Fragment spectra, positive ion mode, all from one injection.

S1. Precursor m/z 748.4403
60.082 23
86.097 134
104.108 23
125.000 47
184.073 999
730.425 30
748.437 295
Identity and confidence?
Low-mass fragments fit 86.097 C5H12N+. Tentative formulas, best first: C37H67NO12P+ (84% of fragment height). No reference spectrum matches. It comes off at 4.7 min.

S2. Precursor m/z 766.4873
71.100 52
71.105 31
86.097 112 C5H12N+
104.108 35
125.000 33
184.073 999
Best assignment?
Ion formula probably C38H73NO12P+. (p = 0.66). It comes off at 4.7 min.
Candidates, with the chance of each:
- CCCCCCCCCCOC(=O)CCCC(=O)OCC(COP(=O)([O-])OCC[N+](C)(C)C)OC(=O)CCCC(=O)OCCCCCCCCCC as [M+H]+: 17%
- CCCCCCCOC(=O)CCCCCCC(=O)OCC(COP(=O)(O)OCC[N+](C)(C)C)OC(=O)CCCCCCC(=O)OCCCCCCC as [M]+: 9%
- something else: 74%

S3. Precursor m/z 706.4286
60.082 24
86.097 114 C5H12N+
125.000 50
184.073 999
688.418 26
706.426 305 C35H65NO11P+ (precursor)
Annotation?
Ion formula probably C35H65NO11P+. It comes off at 4.7 min.

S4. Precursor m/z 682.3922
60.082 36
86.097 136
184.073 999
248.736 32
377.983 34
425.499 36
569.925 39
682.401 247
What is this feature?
Low-mass fragments fit 86.097 C5H12N+. Tentative formulas, best first: C37H57NNaO9+ (68% of fragment height). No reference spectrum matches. It comes off at 4.8 min.

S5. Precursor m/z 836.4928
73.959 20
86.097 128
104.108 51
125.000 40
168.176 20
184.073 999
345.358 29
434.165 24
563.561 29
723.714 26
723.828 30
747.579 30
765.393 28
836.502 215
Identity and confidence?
Low-mass fragments fit 104.108 C5H14NO+, 86.097 C5H12N+. No confident formula. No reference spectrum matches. It comes off at 4.8 min.

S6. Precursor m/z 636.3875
86.097 118 C5H12N+
104.107 22
125.000 32
184.073 999
255.270 21
604.747 21
Which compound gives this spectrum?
Ion formula probably C31H59NO10P+. It comes off at 4.9 min.

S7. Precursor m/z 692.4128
60.082 22
86.097 106 C5H12N+
125.000 36
184.073 999
674.404 54 C34H61NO10P+ loss of H2O
692.414 353 C34H63NO11P+ (precursor)
Identity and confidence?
Likely formula C34H62NO11P ([M+H]+, ion C34H63NO11P+). Likely class: Glycerophospholipids. (p = 0.89). It comes off at 5.0 min.

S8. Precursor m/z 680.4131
60.081 28
86.097 122 C5H12N+
184.073 999
185.076 27
236.247 25
250.739 25
388.231 24
632.058 27
653.549 28
680.410 218 C33H63NO11P+ (precursor)
Identity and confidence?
Ion formula probably C33H63NO11P+. (p = 0.58). It comes off at 5.0 min.

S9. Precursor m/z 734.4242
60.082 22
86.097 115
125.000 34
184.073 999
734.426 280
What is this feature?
Low-mass fragments fit 86.097 C5H12N+. Tentative formulas, best first: C36H65NO12P+ (87% of fragment height). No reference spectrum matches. It comes off at 5.0 min.

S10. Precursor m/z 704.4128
86.097 112 C5H12N+
125.000 41
184.073 999
704.413 407 C35H63NO11P+ (precursor)
Annotation?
Ion formula probably C35H63NO11P+. It comes off at 5.0 min.

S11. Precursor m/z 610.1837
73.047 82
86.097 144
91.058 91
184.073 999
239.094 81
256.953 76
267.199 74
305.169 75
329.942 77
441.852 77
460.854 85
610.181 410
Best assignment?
Reads as siloxane background ion. A better scan would help confirm this. (p = 0.93). It comes off at 5.1 min.

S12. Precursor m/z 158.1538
57.071 24 C4H9+
64.453 19
71.369 192
71.373 43
96.719 23
102.092 280 C5H12NO+ loss of C4H8
158.154 999 C9H20NO+ (precursor)
Best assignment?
Likely formula C9H19NO ([M+H]+, ion C9H20NO+). (p = 0.98). It comes off at 5.3 min.

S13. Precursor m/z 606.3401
86.097 174 C5H12N+
104.107 46 C5H14NO+
129.100 31
184.073 999
230.790 35
472.749 34
540.729 34
606.336 445 C29H53NO10P+ (precursor)
Annotation?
Ion formula probably C29H53NO10P+. (p = 0.67). It comes off at 5.4 min.

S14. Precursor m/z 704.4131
60.082 22
86.097 111 C5H12N+
125.000 47
184.073 999
704.414 418 C35H63NO11P+ (precursor)
Annotation?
Ion formula probably C35H63NO11P+. It comes off at 5.4 min.

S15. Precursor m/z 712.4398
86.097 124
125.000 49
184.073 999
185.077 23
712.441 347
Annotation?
Low-mass fragments fit 86.097 C5H12N+. Tentative formulas, best first: C39H63NNaO9+ (70% of fragment height). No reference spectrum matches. It comes off at 5.4 min.

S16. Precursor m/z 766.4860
71.043 59
71.048 59
86.097 127 C5H12N+
125.000 45
184.073 999
766.484 159 C38H73NO12P+ (precursor)
Identity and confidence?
Ion formula probably C38H73NO12P+. (p = 0.66). It comes off at 5.4 min.
Candidates, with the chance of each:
- CCCCCCCCCCOC(=O)CCCC(=O)OCC(COP(=O)([O-])OCC[N+](C)(C)C)OC(=O)CCCC(=O)OCCCCCCCCCC as [M+H]+: 17%
- CCCCCCCOC(=O)CCCCCCC(=O)OCC(COP(=O)(O)OCC[N+](C)(C)C)OC(=O)CCCCCCC(=O)OCCCCCCC as [M]+: 9%
- something else: 74%

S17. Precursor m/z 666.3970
86.097 41 C5H12N+
104.108 23
124.999 24
184.074 999
555.953 29
666.398 300 C32H61NO11P+ (precursor)
Best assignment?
Probably PC 24:2;O3, C32H60NO11P, as [M+H]+. (p = 0.85). It comes off at 5.6 min.

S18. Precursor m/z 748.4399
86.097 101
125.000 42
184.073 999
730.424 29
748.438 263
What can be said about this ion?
Low-mass fragments fit 86.097 C5H12N+. Tentative formulas, best first: C37H67NO12P+ (91% of fragment height); C42H63NNaO9+ (91% of fragment height). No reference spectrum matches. It comes off at 5.6 min.

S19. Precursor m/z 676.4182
71.101 128
71.106 40
86.097 88 C5H12N+
125.000 24
184.073 999
658.408 65
676.418 276 C34H63NO10P+ (precursor)
Annotation?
Probably PC 26:3;O2, C34H62NO10P, as [M+H]+. (p = 0.84). It comes off at 5.6 min.

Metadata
Instrument: Q Exactive
Study design: LC-MS/MS data from mouse whole brain lipid extracts and lipid standard mixes were acquired to support FDR-controlled metabolite annotation for imaging mass spectrometry. The runs differ mainly in collision energy and sample type (brain extract vs standard mix).
Run type: standard
Material: lipid standard mix
Method: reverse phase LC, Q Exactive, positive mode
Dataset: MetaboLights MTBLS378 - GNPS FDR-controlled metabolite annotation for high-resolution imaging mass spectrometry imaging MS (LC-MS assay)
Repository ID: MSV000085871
